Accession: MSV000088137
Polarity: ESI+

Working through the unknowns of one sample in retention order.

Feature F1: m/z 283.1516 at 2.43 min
strong (>30%): 283.151 [C13H24NaO5+ (precursor)]
medium (5-30%): 265.141 [C13H22NaO4+ (H2O lost)]
weak (<5%): 266.144 99.044 [C5H7O2+] 89.060 [C4H9O2+] 97.065 [C6H9O+] 264.098 86.097 109.065 [C7H9O+] 247.133 127.076 [C7H11O2+] 121.101 [C9H13+] 225.109 [C10H18NaO4+ (C3H6O lost)] 91.888 265.103 107.085 [C8H11+] 196.071 101.060 [C5H9O2+] 125.060 [C7H9O2+] 81.070 [C6H9+] 111.080 [C7H11O+] 149.096 [C10H13O+] 105.070 [C8H9+] 165.091 [C10H13O2+] 123.081 [C8H11O+] 207.101 85.065 [C5H9O+] 83.086 [C6H11+] 144.081 161.096 83.049 133.086 137.060 264.158 163.111 249.147
Call: Likely formula C13H24O5 ([M+Na]+, ion C13H24NaO5+). This scan alone may not settle the call. Confidence 0.78.

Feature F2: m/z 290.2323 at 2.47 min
strong (>30%): 209.154 [C13H21O2+ (C2H11NO2 lost)] 169.086 101.060 [C5H9O2+] 191.082 153.091 [C9H13O2+] 151.112 [C10H15O+] 125.096 [C8H13O+] 255.123 133.101 [C10H13+]
medium (5-30%): 127.075 [C7H11O2+] 123.080 [C8H11O+] 86.060 [C4H8NO+] 119.086 [C9H11+] 173.133 [C13H17+] 99.080 [C6H11O+] 71.050 [C4H7O+] 99.044 [C5H7O2+] 128.053 105.070 [C8H9+] 55.055 [C4H7+] 81.070 [C6H9+] 109.065 [C7H9O+] 209.117 85.065 [C5H9O+] 86.097 [C5H12N+] 257.137 210.157 191.143 [C13H19O+ (C2H13NO3 lost)] 237.149 121.101 [C9H13+] 149.097 [C10H13O+] 227.128 193.123 83.086 [C6H11+] 167.107 139.075 [C8H11O2+]
Call: Best ion formula, uncertain: C15H32NO4+. Confidence 0.59.

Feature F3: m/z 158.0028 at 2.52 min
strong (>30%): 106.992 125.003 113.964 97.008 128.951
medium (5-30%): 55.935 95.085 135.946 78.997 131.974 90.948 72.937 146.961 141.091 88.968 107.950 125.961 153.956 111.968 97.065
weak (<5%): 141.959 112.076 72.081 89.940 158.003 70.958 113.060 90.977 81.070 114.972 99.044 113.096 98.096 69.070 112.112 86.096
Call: Reads as iron adduct ion (FeC5H10O2+). This scan alone may not settle the call. Confidence 0.95.

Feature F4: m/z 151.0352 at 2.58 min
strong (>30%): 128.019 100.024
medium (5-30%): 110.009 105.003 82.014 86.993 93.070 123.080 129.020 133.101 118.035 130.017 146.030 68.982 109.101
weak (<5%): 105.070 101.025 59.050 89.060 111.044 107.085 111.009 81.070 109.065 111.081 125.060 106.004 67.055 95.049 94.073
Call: Reads as magnesium adduct ion (MgC5H7N2O2+). Confidence 0.79.

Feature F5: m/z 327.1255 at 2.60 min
strong (>30%): 280.088 [C18H15ClN+ (CH5NO lost)] 327.126 [C19H20ClN2O+ (precursor)] 292.089 [C19H15ClN+ (H2O + NH3 lost)] 309.115 [C19H18ClN2+ (H2O lost)] 257.120 [C19H15N+•] 275.130
medium (5-30%): 282.085 310.099 [C19H17ClNO+ (NH3 lost)] 70.065 [C4H8N+] 277.065 [C18H12ClN+•] 281.093 293.091 294.085 310.118 311.112 112.087 258.123 298.099 [C18H17ClNO+ (CH3N lost)] 265.065 276.133 86.096 [C5H12N+] 82.065 [C5H8N+] 279.062 278.070 72.081 [C4H10N+] 99.044
weak (<5%): 256.112 291.081 300.096 91.888 130.906 299.103 107.086 266.072 301.176 229.260
Call: [M+H]+ of C19H19ClN2O; a weak lead is OC1Cc2cccnc2C(=C2CCNCC2)c2ccc(Cl)cc21 or something close to it. Likely class: Benzazepines. Confidence 0.51.
Chance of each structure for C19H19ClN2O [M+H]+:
OC1Cc2cccnc2C(=C2CCNCC2)c2ccc(Cl)cc21, p=11%
OC1Cc2cc(Cl)ccc2C(=C2CCNCC2)c2ncccc21, p=9%
[O-][n+]1cccc2c1C(=C1CCNCC1)c1ccc(Cl)cc1CC2, p=4%
OC1(C2CCNCC2)c2ccc(Cl)cc2C=Cc2cccnc21, p=3%
other, p=73%

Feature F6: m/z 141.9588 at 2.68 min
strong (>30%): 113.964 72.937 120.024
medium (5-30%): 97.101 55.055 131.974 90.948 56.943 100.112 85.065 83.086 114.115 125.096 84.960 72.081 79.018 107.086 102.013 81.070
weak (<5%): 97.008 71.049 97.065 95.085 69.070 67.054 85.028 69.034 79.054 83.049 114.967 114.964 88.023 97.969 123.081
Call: Reads as iron adduct ion (FeC3H4NO2+). Confidence 0.97.

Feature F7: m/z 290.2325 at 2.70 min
strong (>30%): 209.154 [C13H21O2+ (C2H11NO2 lost)] 227.164 [C13H23O3+ (C2H9NO lost)]
medium (5-30%): 153.091 [C9H13O2+] 109.101 [C8H13+] 127.112 [C8H15O+] 191.143 [C13H19O+ (C2H13NO3 lost)] 151.112 [C10H15O+] 123.081 [C8H11O+] 133.101 [C10H13+] 109.065 [C7H9O+] 127.076 [C7H11O2+] 210.157 71.049 [C4H7O+] 227.128 173.133 [C13H17+] 99.044 [C5H7O2+] 169.086 125.096 [C8H13O+] 111.080 [C7H11O+] 141.091 [C8H13O2+] 255.159 191.107 119.086 [C9H11+] 97.065 [C6H9O+] 237.148 238.152 91.890 121.101 [C9H13+] 137.096 [C9H13O+] 85.065 [C5H9O+] 147.081 [C10H11O+] 123.117 [C9H15+] 81.070 [C6H9+] 163.111 131.085 [C10H11+] 245.005
Call: Likely formula C15H28O4 ([M+NH4]+, ion C15H32NO4+). Confidence 0.78.

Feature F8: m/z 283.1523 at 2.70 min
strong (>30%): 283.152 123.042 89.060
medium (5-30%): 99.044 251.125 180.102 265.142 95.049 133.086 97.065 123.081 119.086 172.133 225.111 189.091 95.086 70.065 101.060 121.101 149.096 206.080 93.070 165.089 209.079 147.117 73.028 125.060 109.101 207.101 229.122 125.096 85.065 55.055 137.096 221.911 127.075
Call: Losses from the precursor: H2O to 265.142, CH4O to 251.125, 3 H2O to 229.122, C6H10O4 to 137.096. By mass alone: 172.133 C9H18NO2+, 149.096 C10H13O+, 147.117 C11H15+, 137.096 C9H13O+, 133.086 C6H13O3+, 127.075 C7H11O2+, 125.096 C8H13O+, 125.060 C7H9O2+, 123.081 C8H11O+, 121.101 C9H13+, 119.086 C9H11+, 109.101 C8H13+, 101.060 C5H9O2+, 99.044 C5H7O2+, 97.065 C6H9O+, 95.086 C7H11+, 95.049 C6H7O+, 93.070 C7H9+, 89.060 C4H9O2+, 85.065 C5H9O+, 73.028 C3H5O2+, 70.065 C4H8N+, 55.055 C4H7+. Often a marker: 133.086 (polyethylene glycol unit), 89.060 (polyethylene glycol unit), 70.065 (proline immonium); isomers are possible.

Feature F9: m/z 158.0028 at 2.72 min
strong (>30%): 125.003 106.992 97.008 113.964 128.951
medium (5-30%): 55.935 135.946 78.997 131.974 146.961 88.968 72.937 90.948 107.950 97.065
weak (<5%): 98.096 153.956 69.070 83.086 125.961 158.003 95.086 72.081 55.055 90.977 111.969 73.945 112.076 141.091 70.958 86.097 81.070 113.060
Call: Reads as iron adduct ion (FeC5H10O2+). This scan alone may not settle the call. Confidence 0.95.

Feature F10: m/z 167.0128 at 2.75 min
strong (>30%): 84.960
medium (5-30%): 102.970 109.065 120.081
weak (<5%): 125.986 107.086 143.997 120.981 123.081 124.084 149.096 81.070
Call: Reads as calcium adduct ion (CaC5H7N2O2+). Confidence 0.54.

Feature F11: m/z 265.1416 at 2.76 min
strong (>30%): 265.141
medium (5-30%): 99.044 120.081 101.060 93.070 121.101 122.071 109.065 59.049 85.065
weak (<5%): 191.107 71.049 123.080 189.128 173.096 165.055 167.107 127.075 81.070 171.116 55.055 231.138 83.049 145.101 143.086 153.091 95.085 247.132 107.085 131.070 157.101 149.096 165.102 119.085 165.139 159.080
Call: Losses from the precursor: H2O to 247.132. By mass alone: 171.116 C13H15+, 157.101 C12H13+, 149.096 C10H13O+, 145.101 C11H13+, 143.086 C11H11+, 131.070 C6H11O3+, 127.075 C7H11O2+, 123.080 C8H11O+, 122.071 C6H8N3+, 121.101 C9H13+, 120.081 C8H10N+, 119.085 C9H11+, 109.065 C7H9O+, 107.085 C8H11+, 101.060 C5H9O2+, 99.044 C5H7O2+, 95.085 C7H11+, 93.070 C7H9+, 85.065 C5H9O+, 83.049 C5H7O+, 81.070 C6H9+, 71.049 C4H7O+, 59.049 C3H7O+, 55.055 C4H7+. Often a marker: 120.081 (phenylalanine immonium); isomers are possible.

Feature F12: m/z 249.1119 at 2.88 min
strong (>30%): 249.112 [C14H17O4+ (precursor)] 150.128
medium (5-30%): 119.086 [C9H11+] 59.050 [C3H7O+] 133.101 [C10H13+] 93.070 [C7H9+] 159.080 [C11H11O+ (C3H6O3 lost)] 123.081 [C8H11O+] 109.065 [C7H9O+] 95.085 [C7H11+] 233.117 101.060 [C5H9O2+] 167.107 [C10H15O2+ (C4H2O2 lost)] 150.066 91.889 99.044 [C5H7O2+] 204.078 [C12H12O3+•] 131.086 [C10H11+] 107.085 [C8H11+] 187.075 [C12H11O2+ (C2H6O2 lost)] 189.091 [C12H13O2+ (C2H4O2 lost)] 175.112 [C12H15O+ (C2H2O3 lost)] 173.132 85.065 [C5H9O+] 203.074 151.112 [C10H15O+ (C4H2O3 lost)] 55.055 [C4H7+] 135.080 [C9H11O+] 157.065 [C11H9O+ (C3H8O3 lost)] 145.101 [C11H13+] 83.049 [C5H7O+] 71.049 [C4H7O+] 157.101 [C12H13+ (C2H4O4 lost)] 193.873 161.060 [C10H9O2+ (C4H8O2 lost)] 161.096 [C11H13O+ (C3H4O3 lost)]
Call: Best ion formula, uncertain: C14H17O4+. Confidence 0.86.
Chance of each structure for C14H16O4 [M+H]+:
C=C(C)C(=O)OC1C2OC(=O)C3CC1(C)C=CC32, p=5%
Creolophin D, C=C1C(O)C2OC23CC2C4OC4(C)C(=O)C2C13C, p=5%
other, p=90%

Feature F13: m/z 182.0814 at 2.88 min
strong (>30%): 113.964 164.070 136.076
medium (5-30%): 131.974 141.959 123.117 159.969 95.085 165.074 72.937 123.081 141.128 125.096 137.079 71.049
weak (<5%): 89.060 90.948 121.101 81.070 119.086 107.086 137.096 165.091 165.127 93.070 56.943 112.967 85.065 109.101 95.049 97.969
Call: Likely formula C9H11NO3 ([M+H]+, ion C9H12NO3+). Some main peaks are unassigned, so the spectrum may be mixed.

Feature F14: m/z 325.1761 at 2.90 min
strong (>30%): 164.070 [C9H10NO2+] 182.081 [C9H12NO3+]
medium (5-30%): 136.076 [C8H10NO+] 165.074 183.085 126.091 [C7H12NO+]
weak (<5%): 83.086
Call: Best ion formula, uncertain: C16H25N2O5+. This ion alone may not settle the call. Confidence 0.59.

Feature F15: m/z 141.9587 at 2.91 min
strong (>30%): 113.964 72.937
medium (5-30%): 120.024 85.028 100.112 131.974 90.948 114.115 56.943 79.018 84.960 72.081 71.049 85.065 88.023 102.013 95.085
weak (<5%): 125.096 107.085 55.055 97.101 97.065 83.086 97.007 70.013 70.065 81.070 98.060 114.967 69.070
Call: Reads as inorganic or metal-containing ion. Confidence 0.80.

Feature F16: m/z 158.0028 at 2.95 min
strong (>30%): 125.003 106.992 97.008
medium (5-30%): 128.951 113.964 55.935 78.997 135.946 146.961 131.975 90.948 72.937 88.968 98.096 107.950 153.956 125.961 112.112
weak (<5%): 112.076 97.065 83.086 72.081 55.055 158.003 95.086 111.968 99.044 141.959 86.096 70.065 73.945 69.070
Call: No annotation.
